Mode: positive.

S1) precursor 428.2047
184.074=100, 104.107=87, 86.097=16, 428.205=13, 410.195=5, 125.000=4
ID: Probably LPC 9:1;O2, C17H34NO9P, as [M+H]+. RT 152 s.
Peaks: 428.205 C17H35NO9P+ (precursor) | 410.195 C17H33NO8P+ (loss of H2O) | 184.074 C5H15NO4P+ | 125.000 C2H6O4P+ | 104.107 C5H14NO+ | 86.097 C5H12N+

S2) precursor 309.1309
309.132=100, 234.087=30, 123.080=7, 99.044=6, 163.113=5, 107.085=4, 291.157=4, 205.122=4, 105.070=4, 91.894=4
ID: C14H22NaO6+; most likely C14H22O6 as [M+Na]+. No structure assigned. This scan alone may not settle the call. RT 154 s.
Peaks: 309.132 C14H22NaO6+ (precursor) | 234.087 C11H15NaO4+• | 205.122 C13H17O2+ (loss of CH5NaO4) | 163.113 C11H15O+ (loss of C3H7NaO5) | 123.080 C8H11O+ (loss of C6H11NaO5) | 107.085 C8H11+ | 105.070 C8H9+ | 99.044 C5H7O2+
Chance of each structure for C14H22O6 [M+Na]+: COc1cc(CCCO)cc(OC)c1OC(CO)CO, p=0.46 | something else, p=0.54

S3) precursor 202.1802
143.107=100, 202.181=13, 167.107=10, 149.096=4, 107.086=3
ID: [M]+ of C11H24NO2, probably Hexanoylcholine, CCCCCC(=O)OCC[N+](C)(C)C. Class: Organonitrogen compounds. RT 156 s.
Peaks: 202.181 C11H24NO2+ (precursor) | 143.107 C8H15O2+ (*CCOC(=O)CCCCC)
Chance of each structure for C11H24NO2 [M]+: Hexanoylcholine, CCCCCC(=O)OCC[N+](C)(C)C, p=0.72 | something else, p=0.28

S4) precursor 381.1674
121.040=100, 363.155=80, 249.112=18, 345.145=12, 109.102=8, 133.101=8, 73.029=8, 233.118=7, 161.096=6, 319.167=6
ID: Tentative composition C18H25N2O7+. RT 164 s.
Peaks: 363.155 C18H23N2O6+ (loss of H2O) | 345.145 C18H21N2O5+ (loss of 2 H2O) | 249.112 C14H17O4+ (loss of C4H8N2O3) | 233.118 C14H17O3+ (loss of C4H8N2O4) | 161.096 C11H13O+ | 133.101 C10H13+ | 121.040 C6H5N2O+ | 109.102 C8H13+ | 73.029 C3H5O2+

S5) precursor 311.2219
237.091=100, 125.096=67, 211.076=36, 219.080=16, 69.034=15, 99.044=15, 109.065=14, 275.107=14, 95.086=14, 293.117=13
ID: Composition C18H31O4+; not identified further. RT 166 s.

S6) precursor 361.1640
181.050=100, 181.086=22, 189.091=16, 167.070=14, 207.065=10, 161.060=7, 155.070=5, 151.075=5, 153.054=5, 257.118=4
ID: C20H25O6+; most likely C20H24O6 as [M+H]+. No structure assigned. RT 166 s.
Peaks: 257.118 C16H17O3+ (loss of C4H8O3) | 207.065 C11H11O4+ (loss of C9H14O2) | 189.091 C12H13O2+ (loss of C8H12O4) | 181.086 C10H13O3+ (loss of C10H12O3) | 181.050 C9H9O4+ (loss of C11H16O2) | 167.070 C9H11O3+ (loss of C11H14O3) | 161.060 C10H9O2+ | 155.070 C8H11O3+ | 153.054 C8H9O3+ | 151.075 C9H11O2+

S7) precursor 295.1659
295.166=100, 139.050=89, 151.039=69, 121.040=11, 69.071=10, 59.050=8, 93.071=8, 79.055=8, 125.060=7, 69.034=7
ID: Tentative composition C15H23N2O4+. This scan alone may not settle the call. RT 168 s.
Peaks: 295.166 C15H23N2O4+ (precursor) | 151.039 C8H7O3+ (loss of C7H16N2O) | 139.050 C6H7N2O2+ (loss of C9H16O2) | 125.060 C7H9O2+ (loss of C8H14N2O2) | 121.040 C6H5N2O+ (loss of C9H18O3) | 93.071 C7H9+ | 79.055 C6H7+ | 69.071 C5H9+ | 69.034 C4H5O+ | 59.050 C3H7O+

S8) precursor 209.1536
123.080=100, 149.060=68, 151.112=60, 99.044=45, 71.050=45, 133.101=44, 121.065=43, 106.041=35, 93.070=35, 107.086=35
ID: C13H21O2+; most likely C13H20O2 as [M+H]+. No structure assigned. RT 169 s.
Peaks: 151.112 C10H15O+ (loss of C3H6O) | 133.101 C10H13+ (loss of C3H8O2) | 123.080 C8H11O+ (loss of C5H10O) | 121.065 C8H9O+ (loss of C5H12O) | 107.086 C8H11+ (loss of C5H10O2) | 106.041 C7H6O+• | 99.044 C5H7O2+ (loss of C8H14) | 93.070 C7H9+ (loss of C6H12O2) | 71.050 C4H7O+ (loss of C9H14O)
Chance of each structure for C13H20O2 [M+H]+: CC(=O)C=CC12OC1(C)CCCC2(C)C, p=0.22 | 3,5,5-trimethyl-4-(3-oxobutyl)cyclohex-2-en-1-one, CC(=O)CCC1C(C)=CC(=O)CC1(C)C, p=0.09 | something else, p=0.69

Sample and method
Sample origin: Homo sapiens
Instrument: Q Exactive
Sample metadata: material: skin swab
Title: Pharm vs Control Skin study
